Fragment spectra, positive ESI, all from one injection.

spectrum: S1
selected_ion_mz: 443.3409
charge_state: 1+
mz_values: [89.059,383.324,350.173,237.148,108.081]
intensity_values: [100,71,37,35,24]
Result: Small ions: 108.081 C7H10N+, 89.059 C4H9O2+. Possible markers: 89.059 (polyethylene glycol unit). It comes off at 10.6 min.

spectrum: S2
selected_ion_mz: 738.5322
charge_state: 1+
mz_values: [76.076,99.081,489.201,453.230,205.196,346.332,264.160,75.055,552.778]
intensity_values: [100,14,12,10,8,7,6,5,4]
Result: Small ions: 99.081 C6H11O+, 76.076 C3H10NO+, 75.055 C2H7N2O+. It comes off at 11.1 min.

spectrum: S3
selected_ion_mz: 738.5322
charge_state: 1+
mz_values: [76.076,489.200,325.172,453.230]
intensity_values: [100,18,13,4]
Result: Tentative composition C50H69NNaO2+. This scan alone may not settle the call. It comes off at 11.7 min.
Peak assignments: 76.076: C3H10NO+

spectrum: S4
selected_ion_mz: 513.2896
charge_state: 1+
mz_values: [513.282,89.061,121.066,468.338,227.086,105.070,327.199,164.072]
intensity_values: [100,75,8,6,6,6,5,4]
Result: Small ions: 105.070 C8H9+, 89.061 C4H9O2+. Possible markers: 89.061 (polyethylene glycol unit). It comes off at 12.2 min.

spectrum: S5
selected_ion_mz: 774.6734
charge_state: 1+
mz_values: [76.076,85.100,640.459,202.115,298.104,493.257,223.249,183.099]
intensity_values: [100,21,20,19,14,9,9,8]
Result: Small ions: 85.100 C6H13+, 76.076 C3H10NO+. It comes off at 12.4 min.

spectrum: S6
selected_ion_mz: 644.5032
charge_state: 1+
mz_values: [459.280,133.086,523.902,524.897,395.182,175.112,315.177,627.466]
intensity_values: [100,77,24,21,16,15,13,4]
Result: C32H70NO11+; most likely C32H66O11 as [M+NH4]+. No structure assigned. This scan alone may not settle the call. It comes off at 13.2 min.
Peak assignments: 627.466: C32H67O11+ loss of NH3; 459.280: C20H43O11+; 175.112: C12H15O+; 133.086: C6H13O3+
Possible structures for C32H66O11 [M+NH4]+ (probability): CCCCCCCCCCCCOCCOCCOCCOCCOCCOCCOCCOCCOCCOCCO (0.25); none of these (0.75)

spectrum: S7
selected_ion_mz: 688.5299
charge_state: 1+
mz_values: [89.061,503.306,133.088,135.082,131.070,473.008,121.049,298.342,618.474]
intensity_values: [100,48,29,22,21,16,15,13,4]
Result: Tentative composition C34H74NO12+. This scan alone may not settle the call. It comes off at 13.3 min.

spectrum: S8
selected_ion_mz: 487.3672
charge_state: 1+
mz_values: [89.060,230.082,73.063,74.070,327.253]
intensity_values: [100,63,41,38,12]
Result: Small ions: 89.060 C4H9O2+, 74.070 C2H8N3+. Possible markers: 89.060 (polyethylene glycol unit). It comes off at 13.4 min.

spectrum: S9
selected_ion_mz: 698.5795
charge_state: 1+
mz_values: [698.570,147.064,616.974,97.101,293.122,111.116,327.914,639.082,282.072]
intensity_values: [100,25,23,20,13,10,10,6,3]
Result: Small ions: 111.116 C8H15+, 97.101 C7H13+. It comes off at 13.6 min.

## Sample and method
Acquired on: 6560 Q-TOF LC/MS
Study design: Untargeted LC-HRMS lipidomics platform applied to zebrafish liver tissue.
Run type: pooled QC
Title: Lipidomics of zebrafish liver tissues
Repository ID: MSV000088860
